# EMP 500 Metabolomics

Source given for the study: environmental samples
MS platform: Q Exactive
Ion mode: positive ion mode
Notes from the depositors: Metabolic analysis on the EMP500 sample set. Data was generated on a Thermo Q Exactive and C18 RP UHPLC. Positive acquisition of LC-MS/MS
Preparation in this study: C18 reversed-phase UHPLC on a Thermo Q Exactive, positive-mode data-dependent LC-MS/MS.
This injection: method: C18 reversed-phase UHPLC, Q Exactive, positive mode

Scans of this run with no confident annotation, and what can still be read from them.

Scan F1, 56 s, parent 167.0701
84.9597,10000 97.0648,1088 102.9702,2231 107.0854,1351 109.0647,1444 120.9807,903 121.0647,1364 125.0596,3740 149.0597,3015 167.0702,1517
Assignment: Likely formula C9H10O3 ([M+H]+, ion C9H11O3+).

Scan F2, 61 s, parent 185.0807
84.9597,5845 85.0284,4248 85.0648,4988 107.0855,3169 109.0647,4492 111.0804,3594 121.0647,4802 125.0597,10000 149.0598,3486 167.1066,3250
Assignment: Likely formula C9H12O4 ([M+H]+, ion C9H13O4+). (p = 0.83).
Fragment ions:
85.0284 C4H5O2+ loss of C5H8O2
85.0648 C5H9O+ loss of C4H4O3
107.0855 C8H11+ loss of CH2O4
109.0647 C7H9O+ loss of C2H4O3
111.0804 C7H11O+ loss of C2H2O3
121.0647 C8H9O+ loss of CH2O2 + H2O
125.0597 C7H9O2+ loss of C2H4O2
149.0598 C9H9O2+ loss of 2 H2O

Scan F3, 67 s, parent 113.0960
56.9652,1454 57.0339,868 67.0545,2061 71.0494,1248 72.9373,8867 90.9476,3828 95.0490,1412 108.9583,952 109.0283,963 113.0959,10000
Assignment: Likely formula C7H12O ([M+H]+, ion C7H13O+).

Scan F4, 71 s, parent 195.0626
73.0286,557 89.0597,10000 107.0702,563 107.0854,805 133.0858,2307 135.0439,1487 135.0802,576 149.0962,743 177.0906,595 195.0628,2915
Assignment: Likely formula C8H12O4 ([M+Na]+, ion C8H12NaO4+). This ion alone may not settle the call. (p = 0.76).
Fragment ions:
73.0286 C3H5O2+ loss of C5H7NaO2
89.0597 C4H9O2+ loss of C4H3NaO2
107.0702 C4H11O3+ loss of C4HNaO
135.0439 C8H7O2+ loss of H5NaO2
195.0628 C8H12NaO4+ (precursor)

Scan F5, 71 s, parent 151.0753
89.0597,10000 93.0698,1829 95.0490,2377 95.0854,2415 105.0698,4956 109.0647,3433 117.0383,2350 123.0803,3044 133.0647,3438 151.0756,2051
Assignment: Ion formula C9H11O2+; adduct and structure open. (p = 1.00).
Fragment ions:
93.0698 C7H9+ loss of C2H2O2
95.0490 C6H7O+ loss of C3H4O
95.0854 C7H11+ loss of C2O2
105.0698 C8H9+ loss of CH2O2
109.0647 C7H9O+ loss of C2H2O
123.0803 C8H11O+ loss of CO
133.0647 C9H9O+ loss of H2O
151.0756 C9H11O2+ (precursor)

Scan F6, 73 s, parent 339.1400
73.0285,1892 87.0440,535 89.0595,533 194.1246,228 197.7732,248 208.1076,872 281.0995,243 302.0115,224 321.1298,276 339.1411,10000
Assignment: Neutral losses: H2O to 321.1298. Low-mass fragments fit 89.0595 C4H9O2+, 87.0440 C4H7O2+, 73.0285 C3H5O2+. Commonly read as 89.0595 (polyethylene glycol unit), though other structures fit. Formula candidates: C15H24NaO7+ (72% of fragment height).

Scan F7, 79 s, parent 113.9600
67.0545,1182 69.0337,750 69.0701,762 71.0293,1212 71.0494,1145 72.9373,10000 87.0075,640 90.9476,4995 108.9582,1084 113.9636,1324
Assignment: Unknown.

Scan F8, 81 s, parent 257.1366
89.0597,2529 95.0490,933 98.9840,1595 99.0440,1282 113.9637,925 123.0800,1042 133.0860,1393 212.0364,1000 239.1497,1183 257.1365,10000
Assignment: Low-mass fragments fit 133.0860 C6H13O3+, 99.0440 C5H7O2+, 95.0490 C6H7O+, 89.0597 C4H9O2+. Commonly read as 133.0860 (polyethylene glycol unit), 89.0597 (polyethylene glycol unit), though other structures fit.

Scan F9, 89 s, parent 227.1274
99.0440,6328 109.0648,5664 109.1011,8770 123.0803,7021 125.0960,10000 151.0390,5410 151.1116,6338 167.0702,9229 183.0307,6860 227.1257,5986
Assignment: Low-mass fragments fit 151.1116 C10H15O+, 125.0960 C8H13O+, 123.0803 C8H11O+, 109.1011 C8H13+, 109.0648 C7H9O+, 99.0440 C5H7O2+.

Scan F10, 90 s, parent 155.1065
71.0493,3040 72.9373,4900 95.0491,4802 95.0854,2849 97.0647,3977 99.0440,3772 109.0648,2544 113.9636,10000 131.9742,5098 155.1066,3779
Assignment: Likely formula C9H14O2 ([M+H]+, ion C9H15O2+). (p = 0.89).
Fragment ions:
71.0493 C4H7O+ loss of C5H8O
95.0491 C6H7O+ loss of C3H8O
95.0854 C7H11+ loss of C2H4O2
97.0647 C6H9O+ loss of C3H6O
99.0440 C5H7O2+ loss of C4H8
109.0648 C7H9O+ loss of C2H6O
155.1066 C9H15O2+ (precursor)

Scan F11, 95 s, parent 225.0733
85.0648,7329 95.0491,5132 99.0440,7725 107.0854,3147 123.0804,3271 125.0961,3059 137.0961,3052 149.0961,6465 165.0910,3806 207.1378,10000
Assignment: Likely formula C9H14O5 ([M+Na]+, ion C9H14NaO5+). (p = 0.77).
Fragment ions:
85.0648 C5H9O+ loss of C4H5NaO4
95.0491 C6H7O+ loss of C3H7NaO4
99.0440 C5H7O2+ loss of C4H7NaO3
107.0854 C8H11+ loss of CH3NaO5
123.0804 C8H11O+ loss of CH3NaO4

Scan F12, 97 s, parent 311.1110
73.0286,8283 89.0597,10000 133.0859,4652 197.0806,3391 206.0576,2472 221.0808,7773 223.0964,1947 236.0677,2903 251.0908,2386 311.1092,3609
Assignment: Neutral losses: C2H4O2 to 251.0908. Low-mass fragments fit 133.0859 C6H13O3+, 89.0597 C4H9O2+, 73.0286 C3H5O2+. Commonly read as 133.0859 (polyethylene glycol unit), 89.0597 (polyethylene glycol unit), though other structures fit.

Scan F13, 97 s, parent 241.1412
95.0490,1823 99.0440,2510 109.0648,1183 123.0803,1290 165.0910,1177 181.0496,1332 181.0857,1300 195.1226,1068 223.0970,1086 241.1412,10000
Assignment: Best ion formula, uncertain: C11H22NaO4+. This ion alone may not settle the call. (p = 0.62).
Fragment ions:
95.0490 C6H7O+ loss of C5H15NaO3
99.0440 C5H7O2+ loss of C6H15NaO2
109.0648 C7H9O+ loss of C4H13NaO3
123.0803 C8H11O+ loss of C3H11NaO3
241.1412 C11H22NaO4+ (precursor)

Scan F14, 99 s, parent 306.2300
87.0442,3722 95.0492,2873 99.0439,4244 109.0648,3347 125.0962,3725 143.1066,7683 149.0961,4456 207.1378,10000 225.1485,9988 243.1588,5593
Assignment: Low-mass fragments fit 99.0439 C5H7O2+, 95.0492 C6H7O+, 87.0442 C4H7O2+.

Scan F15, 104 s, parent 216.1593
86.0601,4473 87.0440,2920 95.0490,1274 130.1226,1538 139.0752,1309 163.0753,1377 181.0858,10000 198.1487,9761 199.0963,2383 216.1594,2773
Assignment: Likely formula C11H21NO3 ([M+H]+, ion C11H22NO3+). (p = 0.94).
Fragment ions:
86.0601 C4H8NO+ loss of C7H14O2
87.0440 C4H7O2+ loss of C7H15NO
95.0490 C6H7O+ loss of C5H15NO2
130.1226 C7H16NO+ loss of C4H6O2
139.0752 C8H11O2+ loss of C3H11NO
198.1487 C11H20NO2+ loss of H2O
216.1594 C11H22NO3+ (precursor)

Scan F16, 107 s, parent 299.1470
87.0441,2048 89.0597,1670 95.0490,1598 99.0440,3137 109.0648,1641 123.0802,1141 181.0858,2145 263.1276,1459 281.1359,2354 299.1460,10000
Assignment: Neutral losses: H2O to 281.1359. Low-mass fragments fit 123.0802 C8H11O+, 109.0648 C7H9O+, 99.0440 C5H7O2+, 95.0490 C6H7O+, 89.0597 C4H9O2+, 87.0441 C4H7O2+. Commonly read as 89.0597 (polyethylene glycol unit), though other structures fit.

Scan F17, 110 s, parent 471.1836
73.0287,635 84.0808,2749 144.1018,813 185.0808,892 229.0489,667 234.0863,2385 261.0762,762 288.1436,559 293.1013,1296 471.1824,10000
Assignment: Low-mass fragments fit 144.1018 C7H14NO2+, 84.0808 C5H10N+, 73.0287 C3H5O2+. Commonly read as 84.0808 (lysine or pipecolate immonium), though other structures fit.

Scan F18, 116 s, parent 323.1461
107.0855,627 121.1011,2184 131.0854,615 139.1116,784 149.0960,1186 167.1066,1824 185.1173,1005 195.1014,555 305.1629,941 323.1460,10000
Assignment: Likely formula C15H24O6 ([M+Na]+, ion C15H24NaO6+). (p = 0.81).
Fragment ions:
107.0855 C8H11+
121.1011 C9H13+
131.0854 C10H11+ loss of C5H13NaO6
139.1116 C9H15O+ loss of C6H9NaO5
149.0960 C10H13O+ loss of C5H11NaO5
167.1066 C10H15O2+ loss of C5H9NaO4
185.1173 C10H17O3+ loss of C5H7NaO3
195.1014 C11H15O3+ loss of C4H9NaO3
323.1460 C15H24NaO6+ (precursor)

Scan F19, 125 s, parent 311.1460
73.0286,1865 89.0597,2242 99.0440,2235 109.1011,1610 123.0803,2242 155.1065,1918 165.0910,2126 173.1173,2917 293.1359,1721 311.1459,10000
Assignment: Best ion formula, uncertain: C14H24NaO6+. (p = 0.63).
Fragment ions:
73.0286 C3H5O2+
89.0597 C4H9O2+
99.0440 C5H7O2+
109.1011 C8H13+
123.0803 C8H11O+ loss of C6H13NaO5
155.1065 C9H15O2+ loss of C5H9NaO4
165.0910 C10H13O2+ loss of C4H11NaO4
173.1173 C9H17O3+ loss of C5H7NaO3
293.1359 C14H22NaO5+ loss of H2O
311.1459 C14H24NaO6+ (precursor)

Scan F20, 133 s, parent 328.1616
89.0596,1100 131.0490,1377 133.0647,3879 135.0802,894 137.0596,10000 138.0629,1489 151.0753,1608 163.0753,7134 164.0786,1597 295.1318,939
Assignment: Best ion formula, uncertain: C20H23O4+. What was isolated is the M+1 isotope of that ion. (p = 0.74)

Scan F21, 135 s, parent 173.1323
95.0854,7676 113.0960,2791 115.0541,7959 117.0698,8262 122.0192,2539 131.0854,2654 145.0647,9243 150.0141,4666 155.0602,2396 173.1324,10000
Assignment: Ion formula C13H17+; adduct and structure open. (p = 0.99).
Fragment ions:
95.0854 C7H11+ loss of C6H6
115.0541 C9H7+ loss of C4H10
117.0698 C9H9+ loss of C4H8
131.0854 C10H11+ loss of C3H6
173.1324 C13H17+ (precursor)

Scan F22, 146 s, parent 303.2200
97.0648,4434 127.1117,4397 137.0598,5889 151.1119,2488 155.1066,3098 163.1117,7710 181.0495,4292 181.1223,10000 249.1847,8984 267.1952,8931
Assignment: Low-mass fragments fit 127.1117 C8H15O+, 97.0648 C6H9O+.

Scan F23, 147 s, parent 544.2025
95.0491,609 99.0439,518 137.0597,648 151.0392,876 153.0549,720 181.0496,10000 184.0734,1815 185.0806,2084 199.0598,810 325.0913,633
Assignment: Likely formula C24H30O13 ([M+NH4]+, ion C24H34NO13+). (p = 0.87).
Structure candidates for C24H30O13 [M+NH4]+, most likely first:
COc1cc(C(=O)OCC2OC(Oc3cc(OC)c(OC)c(OC)c3)C(O)C(O)C2O)cc(OC)c1O 0.29
something else 0.71
Fragment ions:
95.0491 C6H7O+
99.0439 C5H7O2+
137.0597 C8H9O2+
151.0392 C8H7O3+
153.0549 C8H9O3+
181.0496 C9H9O4+
184.0734 C9H12O4+•
185.0806 C9H13O4+
199.0598 C9H11O5+
325.0913 C15H17O8+

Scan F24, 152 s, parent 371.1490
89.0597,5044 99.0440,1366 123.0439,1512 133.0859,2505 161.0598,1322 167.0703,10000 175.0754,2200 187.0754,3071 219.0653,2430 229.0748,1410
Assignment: Likely formula C21H22O6 ([M+H]+, ion C21H23O6+). (p = 0.90).
Fragment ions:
99.0440 C5H7O2+
123.0439 C7H7O2+
161.0598 C10H9O2+
167.0703 C9H11O3+
175.0754 C11H11O2+ loss of C10H12O4
187.0754 C12H11O2+ loss of C9H12O4
219.0653 C12H11O4+ loss of C9H12O2

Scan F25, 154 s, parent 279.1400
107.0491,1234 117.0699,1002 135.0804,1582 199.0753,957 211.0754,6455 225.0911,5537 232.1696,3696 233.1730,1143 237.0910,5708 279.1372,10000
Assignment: Low-mass fragments fit 135.0804 C9H11O+, 117.0699 C9H9+, 107.0491 C7H7O+.

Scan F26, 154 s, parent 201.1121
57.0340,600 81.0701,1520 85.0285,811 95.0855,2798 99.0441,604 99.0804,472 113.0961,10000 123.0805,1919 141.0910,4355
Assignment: Likely formula C10H16O4 ([M+H]+, ion C10H17O4+). (p = 0.87).
Fragment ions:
57.0340 C3H5O+ loss of C7H12O3
81.0701 C6H9+ loss of C4H8O4
85.0285 C4H5O2+ loss of C6H12O2
95.0855 C7H11+ loss of C3H6O4
99.0441 C5H7O2+ loss of C5H10O2
99.0804 C6H11O+ loss of C4H6O3
113.0961 C7H13O+ loss of C3H4O3
123.0805 C8H11O+ loss of C2H6O3
141.0910 C8H13O2+ loss of C2H4O2

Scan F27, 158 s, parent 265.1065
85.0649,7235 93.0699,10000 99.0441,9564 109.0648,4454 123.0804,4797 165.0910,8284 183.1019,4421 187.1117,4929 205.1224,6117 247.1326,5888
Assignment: Likely formula C14H16O5 ([M+H]+, ion C14H17O5+). This scan alone may not settle the call. (p = 0.73).
Fragment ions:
85.0649 C5H9O+ loss of C9H8O4
93.0699 C7H9+ loss of C7H8O5
99.0441 C5H7O2+ loss of C9H10O3
109.0648 C7H9O+ loss of C7H8O4
123.0804 C8H11O+ loss of C6H6O4
165.0910 C10H13O2+ loss of C4H4O3
183.1019 C10H15O3+ loss of C4H2O2
187.1117 C13H15O+ loss of CH2O4

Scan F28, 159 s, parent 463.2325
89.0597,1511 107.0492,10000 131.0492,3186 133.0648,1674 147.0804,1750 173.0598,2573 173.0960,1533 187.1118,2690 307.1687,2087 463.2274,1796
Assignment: Best ion formula, uncertain: C25H35O8+. This scan alone may not settle the call. (p = 0.63).
Fragment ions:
89.0597 C4H9O2+
107.0492 C7H7O+
131.0492 C9H7O+
133.0648 C9H9O+
147.0804 C10H11O+
173.0598 C11H9O2+
173.0960 C12H13O+
187.1118 C13H15O+
463.2274 C25H35O8+ (precursor)

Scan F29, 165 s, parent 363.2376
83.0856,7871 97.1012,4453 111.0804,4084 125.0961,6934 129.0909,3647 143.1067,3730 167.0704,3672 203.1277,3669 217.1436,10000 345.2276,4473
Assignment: Best ion formula, uncertain: C18H35O7+.
Fragment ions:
83.0856 C6H11+
97.1012 C7H13+
111.0804 C7H11O+
125.0961 C8H13O+
129.0909 C7H13O2+
143.1067 C8H15O2+
167.0704 C9H11O3+ loss of C9H24O4
203.1277 C10H19O4+ loss of C8H16O3
217.1436 C11H21O4+ loss of C7H14O3
345.2276 C18H33O6+ loss of H2O

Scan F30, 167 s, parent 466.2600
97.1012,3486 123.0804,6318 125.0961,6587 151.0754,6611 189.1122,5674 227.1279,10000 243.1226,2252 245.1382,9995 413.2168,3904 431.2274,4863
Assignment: Low-mass fragments fit 151.0754 C9H11O2+, 125.0961 C8H13O+, 123.0804 C8H11O+, 97.1012 C7H13+.

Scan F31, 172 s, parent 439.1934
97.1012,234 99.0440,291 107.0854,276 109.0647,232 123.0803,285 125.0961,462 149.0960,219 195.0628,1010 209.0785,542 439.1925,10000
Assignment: Likely formula C20H32O9 ([M+Na]+, ion C20H32NaO9+). (p = 0.90).
Fragment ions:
97.1012 C7H13+
99.0440 C5H7O2+
107.0854 C8H11+
109.0647 C7H9O+
123.0803 C8H11O+
125.0961 C8H13O+
149.0960 C10H13O+
195.0628 C8H12NaO4+
209.0785 C9H14NaO4+
439.1925 C20H32NaO9+ (precursor)

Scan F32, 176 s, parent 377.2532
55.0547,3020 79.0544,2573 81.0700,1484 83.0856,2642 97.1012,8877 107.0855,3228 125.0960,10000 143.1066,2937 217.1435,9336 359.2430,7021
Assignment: Best ion formula, uncertain: C19H37O7+.
Fragment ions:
55.0547 C4H7+
79.0544 C6H7+
81.0700 C6H9+
83.0856 C6H11+
97.1012 C7H13+
107.0855 C8H11+
125.0960 C8H13O+
143.1066 C8H15O2+
217.1435 C11H21O4+ loss of C8H16O3
359.2430 C19H35O6+ loss of H2O

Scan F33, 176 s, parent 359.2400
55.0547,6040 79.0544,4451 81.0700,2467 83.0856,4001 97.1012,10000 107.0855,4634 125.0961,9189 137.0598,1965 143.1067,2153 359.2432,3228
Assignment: Low-mass fragments fit 143.1067 C8H15O2+, 125.0961 C8H13O+, 107.0855 C8H11+, 97.1012 C7H13+, 83.0856 C6H11+, 81.0700 C6H9+, 79.0544 C6H7+, 55.0547 C4H7+. Formula candidates: C17H36NaO6+ (96% of fragment height).

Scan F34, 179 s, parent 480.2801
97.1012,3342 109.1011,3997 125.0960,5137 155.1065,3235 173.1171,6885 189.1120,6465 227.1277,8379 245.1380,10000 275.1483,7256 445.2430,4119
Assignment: Best ion formula, uncertain: C22H42NO10+.
Fragment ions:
97.1012 C7H13+
109.1011 C8H13+
125.0960 C8H13O+
155.1065 C9H15O2+
173.1171 C9H17O3+
189.1120 C9H17O4+
227.1277 C12H19O4+
245.1380 C12H21O5+
275.1483 C13H23O6+
445.2430 C22H37O9+ loss of H2O + NH3
